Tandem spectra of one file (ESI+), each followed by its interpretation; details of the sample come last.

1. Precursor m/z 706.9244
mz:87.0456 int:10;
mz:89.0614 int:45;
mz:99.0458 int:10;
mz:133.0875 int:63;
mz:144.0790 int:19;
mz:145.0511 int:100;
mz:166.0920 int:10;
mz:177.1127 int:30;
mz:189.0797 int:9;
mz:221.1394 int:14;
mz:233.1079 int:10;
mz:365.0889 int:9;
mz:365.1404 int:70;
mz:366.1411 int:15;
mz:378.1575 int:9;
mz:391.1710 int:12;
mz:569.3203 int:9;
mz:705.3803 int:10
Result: Fragments with one fitting formula: 89.0614 C4H9O2+, 87.0456 C4H7O2+. Possible markers: 89.0614 (polyethylene glycol unit). No confident formula. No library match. Retention time: 262 s.

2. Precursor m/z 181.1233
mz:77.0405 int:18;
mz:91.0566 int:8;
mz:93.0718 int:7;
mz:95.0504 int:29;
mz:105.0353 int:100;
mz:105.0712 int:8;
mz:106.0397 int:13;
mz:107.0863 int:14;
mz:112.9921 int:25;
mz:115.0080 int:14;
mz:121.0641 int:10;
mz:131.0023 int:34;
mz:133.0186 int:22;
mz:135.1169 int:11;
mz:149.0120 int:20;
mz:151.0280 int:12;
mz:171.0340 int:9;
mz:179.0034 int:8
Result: Ion formula probably C11H17O2+. Much of the strong signal is not assigned to this ion. Retention time: 281 s.

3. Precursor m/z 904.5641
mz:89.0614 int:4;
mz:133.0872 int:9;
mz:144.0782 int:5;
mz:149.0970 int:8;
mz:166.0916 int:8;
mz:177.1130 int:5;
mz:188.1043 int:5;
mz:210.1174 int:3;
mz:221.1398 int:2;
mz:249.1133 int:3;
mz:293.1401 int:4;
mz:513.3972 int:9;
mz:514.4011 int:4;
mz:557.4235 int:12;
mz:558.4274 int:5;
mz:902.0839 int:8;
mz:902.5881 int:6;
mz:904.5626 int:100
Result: Fragments with one fitting formula: 89.0614 C4H9O2+. Possible markers: 89.0614 (polyethylene glycol unit). No confident formula. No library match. Retention time: 591 s.

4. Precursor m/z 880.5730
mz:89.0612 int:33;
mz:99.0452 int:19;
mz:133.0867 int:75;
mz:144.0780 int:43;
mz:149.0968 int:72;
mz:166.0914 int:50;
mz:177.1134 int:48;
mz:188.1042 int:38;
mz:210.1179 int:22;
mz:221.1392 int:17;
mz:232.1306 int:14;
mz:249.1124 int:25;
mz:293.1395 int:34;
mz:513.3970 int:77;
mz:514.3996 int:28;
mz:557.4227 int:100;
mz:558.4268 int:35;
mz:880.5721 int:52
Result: Fragments with one fitting formula: 89.0612 C4H9O2+. Possible markers: 89.0612 (polyethylene glycol unit). No confident formula. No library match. Retention time: 591 s.

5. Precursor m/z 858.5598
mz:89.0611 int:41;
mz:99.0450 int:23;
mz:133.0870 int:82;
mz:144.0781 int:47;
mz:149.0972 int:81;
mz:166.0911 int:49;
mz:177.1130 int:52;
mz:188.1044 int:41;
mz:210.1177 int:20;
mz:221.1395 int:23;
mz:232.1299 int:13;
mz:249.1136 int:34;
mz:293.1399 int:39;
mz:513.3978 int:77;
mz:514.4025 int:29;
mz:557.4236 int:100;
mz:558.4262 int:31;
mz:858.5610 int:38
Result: Fragments with one fitting formula: 89.0611 C4H9O2+. Possible markers: 89.0611 (polyethylene glycol unit). No confident formula. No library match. Retention time: 593 s.

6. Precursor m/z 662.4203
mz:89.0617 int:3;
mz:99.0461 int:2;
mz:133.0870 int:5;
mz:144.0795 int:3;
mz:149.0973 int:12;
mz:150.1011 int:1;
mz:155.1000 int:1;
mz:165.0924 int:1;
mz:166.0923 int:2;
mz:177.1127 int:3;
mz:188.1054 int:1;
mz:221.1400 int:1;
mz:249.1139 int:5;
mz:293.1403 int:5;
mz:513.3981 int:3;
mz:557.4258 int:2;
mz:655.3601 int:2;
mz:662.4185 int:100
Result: Fragments with one fitting formula: 99.0461 C5H7O2+, 89.0617 C4H9O2+. Possible markers: 89.0617 (polyethylene glycol unit). Tentative formulas, best first: C35H62NNaO7P+ (score 0.09, explains 93%). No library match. Retention time: 603 s.

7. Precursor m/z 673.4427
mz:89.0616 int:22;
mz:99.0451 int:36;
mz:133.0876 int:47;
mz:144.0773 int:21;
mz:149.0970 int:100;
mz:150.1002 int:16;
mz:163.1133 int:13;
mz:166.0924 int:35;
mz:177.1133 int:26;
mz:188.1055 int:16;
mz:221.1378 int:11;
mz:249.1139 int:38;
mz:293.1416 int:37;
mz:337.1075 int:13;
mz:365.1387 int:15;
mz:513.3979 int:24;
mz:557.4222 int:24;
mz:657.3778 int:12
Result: Fragments with one fitting formula: 89.0616 C4H9O2+. Possible markers: 89.0616 (polyethylene glycol unit). No confident formula. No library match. Retention time: 604 s.

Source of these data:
Organism or sample type: Homo sapiens
MS platform: maXis
Preparation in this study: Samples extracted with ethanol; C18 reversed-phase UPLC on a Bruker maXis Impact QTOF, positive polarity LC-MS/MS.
Sample metadata: method: C18 RP-UPLC maXis Impact positive mode; material: feces; clinical group: healthy late preterm infant
